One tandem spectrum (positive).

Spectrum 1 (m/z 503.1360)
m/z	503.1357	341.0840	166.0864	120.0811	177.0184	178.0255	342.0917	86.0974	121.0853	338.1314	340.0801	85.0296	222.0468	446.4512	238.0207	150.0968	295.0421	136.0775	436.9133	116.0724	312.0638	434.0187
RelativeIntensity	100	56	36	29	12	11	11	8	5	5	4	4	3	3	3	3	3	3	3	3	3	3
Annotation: Losses from the precursor: C6H10O5 to 341.0840. Small ions: 120.0811 C8H10N+. Commonly read as 120.0811 (phenylalanine immonium), though other structures fit. No formula scored well. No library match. Elutes at 0.6 min.

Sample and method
Listed for the study as a whole: Homo sapiens, environmental samples
Instrument: Orbitrap (Q-Exactive)
Preparation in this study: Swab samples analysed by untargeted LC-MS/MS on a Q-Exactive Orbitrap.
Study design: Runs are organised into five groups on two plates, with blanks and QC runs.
This injection: material: swab
